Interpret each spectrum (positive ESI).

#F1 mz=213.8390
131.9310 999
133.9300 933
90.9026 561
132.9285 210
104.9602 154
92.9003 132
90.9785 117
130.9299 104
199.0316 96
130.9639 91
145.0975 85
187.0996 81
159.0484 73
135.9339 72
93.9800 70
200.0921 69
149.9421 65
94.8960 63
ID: Likely inorganic or metal-containing ion. It comes off at 236 s.

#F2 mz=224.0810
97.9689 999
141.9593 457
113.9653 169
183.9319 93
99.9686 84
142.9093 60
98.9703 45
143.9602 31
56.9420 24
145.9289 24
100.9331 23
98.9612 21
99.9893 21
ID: Likely inorganic or metal-containing ion. It comes off at 232 s.

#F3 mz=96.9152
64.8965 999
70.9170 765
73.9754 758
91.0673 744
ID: Likely inorganic or metal-containing ion. It comes off at 222 s.

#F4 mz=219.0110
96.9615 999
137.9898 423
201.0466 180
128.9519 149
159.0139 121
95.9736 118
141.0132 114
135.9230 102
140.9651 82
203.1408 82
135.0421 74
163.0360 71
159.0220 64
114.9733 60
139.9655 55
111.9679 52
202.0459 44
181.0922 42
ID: Likely inorganic or metal-containing ion. It comes off at 243 s.

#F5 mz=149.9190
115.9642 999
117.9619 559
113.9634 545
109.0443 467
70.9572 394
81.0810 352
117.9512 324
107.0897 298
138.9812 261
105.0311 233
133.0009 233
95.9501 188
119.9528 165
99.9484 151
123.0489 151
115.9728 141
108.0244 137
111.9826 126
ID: Likely inorganic or metal-containing ion. It comes off at 227 s.

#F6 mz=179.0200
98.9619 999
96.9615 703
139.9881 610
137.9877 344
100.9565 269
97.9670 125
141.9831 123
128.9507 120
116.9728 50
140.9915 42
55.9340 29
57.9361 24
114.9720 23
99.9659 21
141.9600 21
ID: Likely inorganic or metal-containing ion. It comes off at 227 s.

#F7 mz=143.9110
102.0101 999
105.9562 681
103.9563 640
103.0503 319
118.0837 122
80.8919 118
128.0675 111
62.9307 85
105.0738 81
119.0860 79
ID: Likely inorganic or metal-containing ion. This scan alone may not settle the call. It comes off at 231 s.

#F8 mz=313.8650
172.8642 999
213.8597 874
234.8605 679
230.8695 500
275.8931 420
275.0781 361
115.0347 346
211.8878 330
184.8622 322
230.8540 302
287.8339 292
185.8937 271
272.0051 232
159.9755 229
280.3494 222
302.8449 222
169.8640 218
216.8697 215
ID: Likely inorganic or metal-containing ion. It comes off at 240 s.

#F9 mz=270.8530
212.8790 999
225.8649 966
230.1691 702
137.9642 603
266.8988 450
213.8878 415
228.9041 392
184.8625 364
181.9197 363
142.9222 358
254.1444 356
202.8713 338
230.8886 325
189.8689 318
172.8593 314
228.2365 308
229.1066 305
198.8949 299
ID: Likely inorganic or metal-containing ion. It comes off at 233 s.

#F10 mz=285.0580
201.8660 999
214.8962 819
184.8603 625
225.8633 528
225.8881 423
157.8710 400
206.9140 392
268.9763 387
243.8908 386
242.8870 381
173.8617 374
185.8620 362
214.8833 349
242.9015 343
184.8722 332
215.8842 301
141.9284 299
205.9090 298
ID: Likely inorganic or metal-containing ion. It comes off at 225 s.

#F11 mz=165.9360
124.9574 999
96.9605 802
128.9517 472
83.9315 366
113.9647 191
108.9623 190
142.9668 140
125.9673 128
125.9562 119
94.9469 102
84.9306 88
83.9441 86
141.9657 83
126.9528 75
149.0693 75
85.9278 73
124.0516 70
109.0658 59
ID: Likely inorganic or metal-containing ion. It comes off at 230 s.

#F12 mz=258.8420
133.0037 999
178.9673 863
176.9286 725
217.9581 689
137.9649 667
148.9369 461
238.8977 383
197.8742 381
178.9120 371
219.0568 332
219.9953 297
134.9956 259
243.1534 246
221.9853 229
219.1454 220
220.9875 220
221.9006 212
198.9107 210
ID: Likely inorganic or metal-containing ion. It comes off at 230 s.

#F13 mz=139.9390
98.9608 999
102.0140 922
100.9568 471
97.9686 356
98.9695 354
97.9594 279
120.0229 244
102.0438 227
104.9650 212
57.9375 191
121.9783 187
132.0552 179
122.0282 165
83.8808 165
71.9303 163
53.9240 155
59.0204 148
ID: Likely inorganic or metal-containing ion. It comes off at 238 s.

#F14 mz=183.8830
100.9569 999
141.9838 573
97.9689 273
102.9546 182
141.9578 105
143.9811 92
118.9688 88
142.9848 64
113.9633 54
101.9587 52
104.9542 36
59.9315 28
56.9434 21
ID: Likely inorganic or metal-containing ion. It comes off at 237 s.

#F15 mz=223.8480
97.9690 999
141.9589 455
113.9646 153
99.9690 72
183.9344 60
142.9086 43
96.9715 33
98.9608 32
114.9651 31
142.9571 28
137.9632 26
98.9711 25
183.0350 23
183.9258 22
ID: Likely inorganic or metal-containing ion. It comes off at 230 s.

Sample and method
Instrument: Xevo TQ MS
Run type: blank
Title: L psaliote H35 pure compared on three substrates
